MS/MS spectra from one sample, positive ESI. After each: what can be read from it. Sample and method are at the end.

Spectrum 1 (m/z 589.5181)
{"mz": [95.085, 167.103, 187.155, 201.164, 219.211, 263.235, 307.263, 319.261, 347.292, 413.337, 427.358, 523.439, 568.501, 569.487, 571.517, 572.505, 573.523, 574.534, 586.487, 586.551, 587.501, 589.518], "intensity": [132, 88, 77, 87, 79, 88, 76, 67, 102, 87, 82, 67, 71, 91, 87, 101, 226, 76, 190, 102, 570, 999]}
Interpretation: Tentative composition C38H69O4+. RT 13.1 min.

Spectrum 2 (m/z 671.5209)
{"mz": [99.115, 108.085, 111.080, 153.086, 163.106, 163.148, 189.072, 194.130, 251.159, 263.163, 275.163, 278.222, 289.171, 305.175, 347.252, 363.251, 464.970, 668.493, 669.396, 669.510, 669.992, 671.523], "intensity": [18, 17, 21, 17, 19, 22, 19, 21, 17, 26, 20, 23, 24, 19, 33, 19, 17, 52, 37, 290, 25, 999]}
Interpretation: Fragments with one fitting formula: 163.106 C6H15N2O3+, 111.080 C7H11O+. RT 13.1 min.

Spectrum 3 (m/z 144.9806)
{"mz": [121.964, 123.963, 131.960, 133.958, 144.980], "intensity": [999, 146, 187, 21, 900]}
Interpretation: Reads as inorganic or metal-containing ion. (p = 0.80). RT 13.1 min.

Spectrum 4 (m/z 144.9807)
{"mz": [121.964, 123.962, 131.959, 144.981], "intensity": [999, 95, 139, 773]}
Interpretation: Reads as inorganic or metal-containing ion. (p = 0.80). RT 13.1 min.

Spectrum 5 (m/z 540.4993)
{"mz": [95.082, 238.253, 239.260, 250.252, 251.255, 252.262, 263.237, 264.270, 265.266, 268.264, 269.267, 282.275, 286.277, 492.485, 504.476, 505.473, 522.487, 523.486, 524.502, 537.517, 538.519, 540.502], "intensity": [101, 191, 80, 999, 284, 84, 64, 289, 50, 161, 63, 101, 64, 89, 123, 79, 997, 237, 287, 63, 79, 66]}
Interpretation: Ion formula C33H66NO4+; adduct and structure open. A better scan would help confirm this. (p = 0.97). RT 13.0 min.
Assigned peaks: 250.252 = C17H32N+; 504.476 = C33H62NO2+ (loss of 2 H2O); 522.487 = C33H64NO3+ (loss of H2O); 540.502 = C33H66NO4+ (precursor)

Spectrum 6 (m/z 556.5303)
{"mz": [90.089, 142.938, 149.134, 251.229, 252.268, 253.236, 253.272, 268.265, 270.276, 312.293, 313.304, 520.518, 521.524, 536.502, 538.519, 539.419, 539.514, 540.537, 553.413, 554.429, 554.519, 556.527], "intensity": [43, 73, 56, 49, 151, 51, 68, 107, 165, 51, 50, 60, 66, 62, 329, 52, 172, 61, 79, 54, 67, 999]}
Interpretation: C34H70NO4+; most likely C34H69NO4 as [M+H]+. No structure assigned. RT 13.1 min.

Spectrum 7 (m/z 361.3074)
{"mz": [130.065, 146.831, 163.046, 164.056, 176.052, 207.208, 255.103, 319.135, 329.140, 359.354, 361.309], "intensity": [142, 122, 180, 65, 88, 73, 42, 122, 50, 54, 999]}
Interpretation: Fragments with one fitting formula: 130.065 C9H8N+. Commonly read as 130.065 (indole methylene), though other structures fit. RT 13.0 min.

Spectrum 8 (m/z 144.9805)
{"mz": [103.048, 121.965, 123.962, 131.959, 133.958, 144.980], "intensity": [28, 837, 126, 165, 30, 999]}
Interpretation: Reads as inorganic or metal-containing ion. (p = 0.80). RT 13.0 min.

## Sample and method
Organism: Mus musculus
Acquired on: maXis
Sample metadata: genotype: Iga knockout; method: reverse phase C18, ESI positive, maXis Impact HD; strain: C57Bl/6; time: 11 months; material: feces; treatment: high-fat diet; health: NASH, HCC, no IgA; extract: ethanol-water (9:1); antibiotics: none
Data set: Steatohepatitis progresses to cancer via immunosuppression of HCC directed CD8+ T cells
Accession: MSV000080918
